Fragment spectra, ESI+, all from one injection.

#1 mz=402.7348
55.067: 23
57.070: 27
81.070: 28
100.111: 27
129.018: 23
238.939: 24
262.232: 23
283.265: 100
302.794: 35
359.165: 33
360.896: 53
Small ions: 129.018 C5H5O4+, 81.070 C6H9+, 57.070 C4H9+. Formula: undetermined. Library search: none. tR 18.6 min. CE 32.

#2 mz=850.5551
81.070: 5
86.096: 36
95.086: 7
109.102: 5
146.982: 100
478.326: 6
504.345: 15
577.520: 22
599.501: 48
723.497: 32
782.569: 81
Small ions: 95.086 C7H11+, 86.096 C5H12N+, 81.070 C6H9+. Formula: undetermined. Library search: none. tR 18.6 min. CE 32.

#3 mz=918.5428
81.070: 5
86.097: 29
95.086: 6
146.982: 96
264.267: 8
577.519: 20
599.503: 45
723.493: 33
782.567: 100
Small ions: 95.086 C7H11+, 86.097 C5H12N+. Formula: undetermined. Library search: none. tR 18.6 min. CE 32.

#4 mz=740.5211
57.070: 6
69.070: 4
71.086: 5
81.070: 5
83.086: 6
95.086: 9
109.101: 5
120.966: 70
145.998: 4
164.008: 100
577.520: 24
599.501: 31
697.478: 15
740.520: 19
Likely formula C39H76NO8P ([M+Na]+, ion C39H76NNaO8P+). Confidence 0.88. tR 18.6 min. CE 32.
Annotated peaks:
m/z 57.070 C4H9+
m/z 69.070 C5H9+
m/z 71.086 C5H11+
m/z 81.070 C6H9+
m/z 83.086 C6H11+
m/z 95.086 C7H11+
m/z 109.101 C8H13+
m/z 145.998 C2H6NNaO3P+
m/z 164.008 C2H8NNaO4P+
m/z 577.520 C37H69O4+
m/z 599.501 C37H68NaO4+
m/z 697.478 C37H71NaO8P+ (C2H5N lost)
m/z 740.520 precursor

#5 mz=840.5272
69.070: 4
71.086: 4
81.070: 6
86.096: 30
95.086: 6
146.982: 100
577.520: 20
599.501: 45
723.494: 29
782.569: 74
Small ions: 95.086 C7H11+, 86.096 C5H12N+, 81.070 C6H9+. Formula: undetermined. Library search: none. tR 18.6 min. CE 32.

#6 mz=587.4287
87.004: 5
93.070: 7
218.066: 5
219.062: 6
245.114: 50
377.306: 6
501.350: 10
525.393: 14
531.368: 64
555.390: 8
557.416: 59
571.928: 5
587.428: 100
Neutral losses: C4H8 to 531.368. Small ions: 93.070 C7H9+. Formula candidates: C34H60NaO6+, score 0.18. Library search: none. tR 18.6 min. CE 32.

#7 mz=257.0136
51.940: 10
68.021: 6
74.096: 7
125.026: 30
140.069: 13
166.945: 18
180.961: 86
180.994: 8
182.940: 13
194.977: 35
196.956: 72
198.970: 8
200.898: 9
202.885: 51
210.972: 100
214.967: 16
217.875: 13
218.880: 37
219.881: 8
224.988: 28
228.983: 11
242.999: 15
Likely inorganic or metal-containing ion. Confidence 0.80. The spectrum may be mixed. tR 18.6 min. CE 32.

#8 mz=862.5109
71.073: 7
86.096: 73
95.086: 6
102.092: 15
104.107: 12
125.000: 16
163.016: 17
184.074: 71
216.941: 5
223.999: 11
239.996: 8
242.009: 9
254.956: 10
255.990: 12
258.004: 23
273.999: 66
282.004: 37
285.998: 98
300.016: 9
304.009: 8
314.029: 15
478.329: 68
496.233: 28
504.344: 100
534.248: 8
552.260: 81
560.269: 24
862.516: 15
Small ions: 104.107 C5H14NO+, 102.092 C5H12NO+, 95.086 C7H11+, 86.096 C5H12N+. Formula: undetermined. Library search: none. tR 18.6 min. CE 32.

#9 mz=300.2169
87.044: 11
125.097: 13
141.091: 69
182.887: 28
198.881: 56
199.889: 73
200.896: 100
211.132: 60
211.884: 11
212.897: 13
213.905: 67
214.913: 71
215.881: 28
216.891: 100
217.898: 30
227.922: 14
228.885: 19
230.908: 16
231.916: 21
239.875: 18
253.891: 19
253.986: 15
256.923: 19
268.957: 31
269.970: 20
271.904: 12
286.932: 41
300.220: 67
Small ions: 141.091 C8H13O2+, 87.044 C4H7O2+. Formula: undetermined. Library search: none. The spectrum may be mixed. tR 18.6 min. CE 32.

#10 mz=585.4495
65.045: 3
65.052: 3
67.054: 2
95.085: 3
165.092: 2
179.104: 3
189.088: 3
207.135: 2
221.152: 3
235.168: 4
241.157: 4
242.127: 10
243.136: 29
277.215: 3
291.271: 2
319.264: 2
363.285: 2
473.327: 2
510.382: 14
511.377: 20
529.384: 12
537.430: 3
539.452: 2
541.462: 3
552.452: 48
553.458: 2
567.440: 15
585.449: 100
Neutral losses: H2O to 567.440. Small ions: 95.085 C7H11+. Formula candidates: C35H62NaO5+, score 0.16. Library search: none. tR 18.6 min. CE 32.

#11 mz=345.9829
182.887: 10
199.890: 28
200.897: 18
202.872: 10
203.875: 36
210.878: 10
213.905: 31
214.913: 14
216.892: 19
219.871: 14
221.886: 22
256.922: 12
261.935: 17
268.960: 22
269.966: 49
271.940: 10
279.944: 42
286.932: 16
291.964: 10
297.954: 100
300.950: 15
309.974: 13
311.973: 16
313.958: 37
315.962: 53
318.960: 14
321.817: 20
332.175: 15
Likely inorganic or metal-containing ion. Confidence 0.80. tR 18.6 min. CE 32.

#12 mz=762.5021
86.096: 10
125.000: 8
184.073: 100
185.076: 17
Best ion formula, uncertain: C41H74NNaO8P+. Confidence 0.78. The spectrum may be mixed. tR 18.6 min. CE 32.
Annotated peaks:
m/z 86.096 C5H12N+

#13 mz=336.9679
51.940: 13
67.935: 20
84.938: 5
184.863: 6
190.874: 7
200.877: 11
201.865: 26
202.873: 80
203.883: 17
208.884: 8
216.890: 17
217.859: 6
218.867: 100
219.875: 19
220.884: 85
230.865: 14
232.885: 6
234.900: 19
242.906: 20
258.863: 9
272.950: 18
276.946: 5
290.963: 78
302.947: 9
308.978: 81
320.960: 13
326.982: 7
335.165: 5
Likely inorganic or metal-containing ion. Confidence 0.80. The spectrum may be mixed. tR 18.7 min. CE 32.

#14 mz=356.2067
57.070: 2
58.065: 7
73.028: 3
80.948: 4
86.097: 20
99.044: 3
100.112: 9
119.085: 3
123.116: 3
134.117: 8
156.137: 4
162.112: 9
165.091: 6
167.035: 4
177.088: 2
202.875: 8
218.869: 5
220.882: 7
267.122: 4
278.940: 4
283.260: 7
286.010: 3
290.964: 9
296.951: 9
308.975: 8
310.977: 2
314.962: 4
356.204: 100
Small ions: 162.112 C7H16NO3+, 134.117 C6H16NO2+, 100.112 C6H14N+, 99.044 C5H7O2+, 86.097 C5H12N+, 73.028 C3H5O2+, 58.065 C3H8N+, 57.070 C4H9+. Possible markers: 86.097 (leucine or isoleucine immonium). Formula candidates: C18H30NO6+, score 0.24. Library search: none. tR 18.7 min. CE 32.

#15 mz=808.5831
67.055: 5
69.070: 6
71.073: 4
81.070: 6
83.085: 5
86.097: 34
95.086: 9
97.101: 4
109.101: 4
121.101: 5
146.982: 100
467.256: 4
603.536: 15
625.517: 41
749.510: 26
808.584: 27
Likely formula C44H84NO8P ([M+Na]+, ion C44H84NNaO8P+). Likely class: Glycerophospholipids. Confidence 0.71. tR 18.7 min. CE 32.
Annotated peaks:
m/z 67.055 C5H7+
m/z 69.070 C5H9+
m/z 81.070 C6H9+
m/z 83.085 C6H11+
m/z 86.097 C5H12N+
m/z 95.086 C7H11+
m/z 97.101 C7H13+
m/z 109.101 C8H13+
m/z 121.101 C9H13+
m/z 146.982 C2H5NaO4P+
m/z 603.536 C39H71O4+
m/z 749.510 C41H75NaO8P+ (C3H9N lost)
m/z 808.584 precursor

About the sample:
Sample origin: Homo sapiens
Instrument: Thermo Q Exactive HF-X Orbitrap
Preparation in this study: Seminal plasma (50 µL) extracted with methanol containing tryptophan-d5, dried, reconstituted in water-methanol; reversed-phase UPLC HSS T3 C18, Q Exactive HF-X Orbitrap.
Run details: material: seminal plasma; clinical group: low semen quality; birth outcome: Not-live birth; chromatography: Reversed phase; Acquity UPLC HSS T3 C18 (100 x 2.1mm, 1.8um)
Title: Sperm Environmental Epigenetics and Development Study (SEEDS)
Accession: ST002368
